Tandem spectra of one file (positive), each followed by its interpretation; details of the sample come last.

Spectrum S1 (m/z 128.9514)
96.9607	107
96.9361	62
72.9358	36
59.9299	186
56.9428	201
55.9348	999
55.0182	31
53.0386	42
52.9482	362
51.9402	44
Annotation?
Reads as inorganic or metal-containing ion. Estimated probability 0.80.

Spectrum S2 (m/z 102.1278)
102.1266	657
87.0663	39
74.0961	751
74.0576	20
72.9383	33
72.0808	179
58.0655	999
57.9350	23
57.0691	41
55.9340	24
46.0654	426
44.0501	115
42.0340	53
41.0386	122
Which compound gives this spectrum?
Likely Triethylamine, CCN(CC)CC (C6H15N, [M+H]+). Estimated probability 0.80.
Possible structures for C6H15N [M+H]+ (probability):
0.80 Triethylamine, CCN(CC)CC
0.20 something else

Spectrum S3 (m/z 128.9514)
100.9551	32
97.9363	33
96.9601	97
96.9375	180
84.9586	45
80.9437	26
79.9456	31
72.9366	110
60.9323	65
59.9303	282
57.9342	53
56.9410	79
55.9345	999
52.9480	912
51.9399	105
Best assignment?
Reads as inorganic or metal-containing ion. Estimated probability 0.80.

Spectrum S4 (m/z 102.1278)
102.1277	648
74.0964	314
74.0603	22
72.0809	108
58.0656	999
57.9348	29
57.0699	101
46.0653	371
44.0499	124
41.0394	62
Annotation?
Likely Triethylamine, CCN(CC)CC (C6H15N, [M+H]+). Estimated probability 0.80.
Possible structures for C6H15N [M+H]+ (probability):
0.80 Triethylamine, CCN(CC)CC
0.20 something else

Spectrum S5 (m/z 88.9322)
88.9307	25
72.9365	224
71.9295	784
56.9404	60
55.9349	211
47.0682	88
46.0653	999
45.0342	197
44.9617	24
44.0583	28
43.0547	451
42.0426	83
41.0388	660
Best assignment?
Reads as iron adduct ion (FeHO2+). Estimated probability 0.97.

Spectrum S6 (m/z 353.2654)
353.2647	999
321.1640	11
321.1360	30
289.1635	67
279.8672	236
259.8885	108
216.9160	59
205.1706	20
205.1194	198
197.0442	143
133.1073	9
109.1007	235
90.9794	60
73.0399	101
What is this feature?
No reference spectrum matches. Formula: undetermined. Small ions: 109.1007 C8H13+, 73.0399 C2H5N2O+.

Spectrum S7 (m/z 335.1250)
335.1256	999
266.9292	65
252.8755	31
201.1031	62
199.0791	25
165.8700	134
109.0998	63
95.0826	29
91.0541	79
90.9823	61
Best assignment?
Tentative composition C19H20NaO4+.

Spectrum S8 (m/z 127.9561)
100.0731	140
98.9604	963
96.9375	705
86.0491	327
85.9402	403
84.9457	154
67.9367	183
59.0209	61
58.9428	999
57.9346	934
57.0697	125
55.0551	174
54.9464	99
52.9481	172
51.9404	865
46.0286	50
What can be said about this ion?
Reads as inorganic or metal-containing ion. Estimated probability 0.80.

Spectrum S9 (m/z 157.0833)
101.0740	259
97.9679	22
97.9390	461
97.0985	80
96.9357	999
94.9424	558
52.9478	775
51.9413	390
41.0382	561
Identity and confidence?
Reads as inorganic or metal-containing ion. Estimated probability 0.80.

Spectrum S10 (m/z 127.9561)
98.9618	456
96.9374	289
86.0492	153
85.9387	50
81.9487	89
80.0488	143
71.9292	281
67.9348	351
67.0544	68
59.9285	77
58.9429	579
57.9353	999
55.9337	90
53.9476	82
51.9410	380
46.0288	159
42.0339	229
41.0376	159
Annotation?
Reads as inorganic or metal-containing ion. Estimated probability 0.80.

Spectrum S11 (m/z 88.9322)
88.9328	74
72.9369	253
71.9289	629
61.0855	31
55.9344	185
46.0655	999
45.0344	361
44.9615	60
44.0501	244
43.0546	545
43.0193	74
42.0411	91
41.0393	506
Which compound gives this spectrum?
Reads as iron adduct ion (FeHO2+). Estimated probability 0.97.

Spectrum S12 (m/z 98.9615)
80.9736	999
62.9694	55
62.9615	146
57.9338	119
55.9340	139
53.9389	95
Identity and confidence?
Reads as inorganic or metal-containing ion. Estimated probability 0.80.

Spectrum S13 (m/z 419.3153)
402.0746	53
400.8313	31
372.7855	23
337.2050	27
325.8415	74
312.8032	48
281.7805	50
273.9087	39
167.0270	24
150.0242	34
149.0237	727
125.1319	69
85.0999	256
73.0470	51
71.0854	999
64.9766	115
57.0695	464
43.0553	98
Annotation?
Tentative composition C26H43O4+. This spectrum alone may not be enough to confirm it. Estimated probability 0.76.

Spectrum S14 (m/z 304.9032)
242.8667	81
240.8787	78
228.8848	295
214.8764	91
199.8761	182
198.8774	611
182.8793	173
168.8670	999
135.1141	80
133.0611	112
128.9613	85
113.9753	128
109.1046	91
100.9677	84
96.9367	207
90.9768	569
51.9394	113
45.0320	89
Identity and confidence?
Reads as inorganic or metal-containing ion. Estimated probability 0.80.

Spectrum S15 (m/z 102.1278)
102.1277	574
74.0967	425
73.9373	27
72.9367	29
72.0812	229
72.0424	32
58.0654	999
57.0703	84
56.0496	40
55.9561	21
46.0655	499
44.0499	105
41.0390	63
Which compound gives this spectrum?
Likely Triethylamine, CCN(CC)CC (C6H15N, [M+H]+). Estimated probability 0.80.
Possible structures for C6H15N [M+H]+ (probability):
0.80 Triethylamine, CCN(CC)CC
0.20 something else

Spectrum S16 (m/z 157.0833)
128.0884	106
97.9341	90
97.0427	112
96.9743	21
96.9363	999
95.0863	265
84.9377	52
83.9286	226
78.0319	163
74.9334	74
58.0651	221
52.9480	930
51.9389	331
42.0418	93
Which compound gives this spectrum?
Reads as inorganic or metal-containing ion. Estimated probability 0.80.

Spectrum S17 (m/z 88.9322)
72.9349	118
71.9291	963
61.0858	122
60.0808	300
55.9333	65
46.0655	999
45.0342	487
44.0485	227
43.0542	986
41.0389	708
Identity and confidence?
Reads as iron adduct ion (FeHO2+). Estimated probability 0.97.

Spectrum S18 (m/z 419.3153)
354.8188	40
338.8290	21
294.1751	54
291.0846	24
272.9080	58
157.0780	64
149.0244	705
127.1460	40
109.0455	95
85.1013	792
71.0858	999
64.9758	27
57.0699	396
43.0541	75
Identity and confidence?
Tentative composition C26H43O4+. This spectrum alone may not be enough to confirm it. Estimated probability 0.74.

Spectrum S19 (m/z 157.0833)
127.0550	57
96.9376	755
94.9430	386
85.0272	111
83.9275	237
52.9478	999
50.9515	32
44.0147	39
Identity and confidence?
Reads as inorganic or metal-containing ion. Estimated probability 0.80.

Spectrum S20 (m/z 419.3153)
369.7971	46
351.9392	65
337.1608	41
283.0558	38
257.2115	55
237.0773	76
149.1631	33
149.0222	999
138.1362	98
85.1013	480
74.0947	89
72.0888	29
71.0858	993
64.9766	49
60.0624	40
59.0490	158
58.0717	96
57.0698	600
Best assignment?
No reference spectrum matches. Formula: undetermined. Small ions: 85.1013 C6H13+, 71.0858 C5H11+, 59.0490 C3H7O+, 57.0698 C4H9+.

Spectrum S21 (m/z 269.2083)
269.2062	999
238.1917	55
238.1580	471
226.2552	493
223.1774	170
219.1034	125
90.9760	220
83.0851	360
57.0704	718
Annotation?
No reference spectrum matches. Formula: undetermined. Small ions: 57.0704 C4H9+.

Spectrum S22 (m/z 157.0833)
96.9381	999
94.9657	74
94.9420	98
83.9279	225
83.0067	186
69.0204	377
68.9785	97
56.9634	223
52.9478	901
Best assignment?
Reads as inorganic or metal-containing ion. Estimated probability 0.80.

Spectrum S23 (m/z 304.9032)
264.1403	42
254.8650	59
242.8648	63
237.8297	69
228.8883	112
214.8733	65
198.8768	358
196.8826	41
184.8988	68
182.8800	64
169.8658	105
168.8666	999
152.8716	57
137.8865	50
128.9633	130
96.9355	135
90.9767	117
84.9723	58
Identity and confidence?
Reads as inorganic or metal-containing ion. Estimated probability 0.80.

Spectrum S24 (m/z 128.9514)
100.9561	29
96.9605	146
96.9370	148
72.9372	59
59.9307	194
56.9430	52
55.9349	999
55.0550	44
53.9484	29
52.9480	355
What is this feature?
Reads as inorganic or metal-containing ion. Estimated probability 0.80.

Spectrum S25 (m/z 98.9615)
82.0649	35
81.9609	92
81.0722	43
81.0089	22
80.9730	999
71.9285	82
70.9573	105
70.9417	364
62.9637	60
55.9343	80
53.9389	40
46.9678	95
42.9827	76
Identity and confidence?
Reads as inorganic or metal-containing ion. Estimated probability 0.80.

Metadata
Source: Homo sapiens
MS platform: 6545 Q-TOF LC/MS
Study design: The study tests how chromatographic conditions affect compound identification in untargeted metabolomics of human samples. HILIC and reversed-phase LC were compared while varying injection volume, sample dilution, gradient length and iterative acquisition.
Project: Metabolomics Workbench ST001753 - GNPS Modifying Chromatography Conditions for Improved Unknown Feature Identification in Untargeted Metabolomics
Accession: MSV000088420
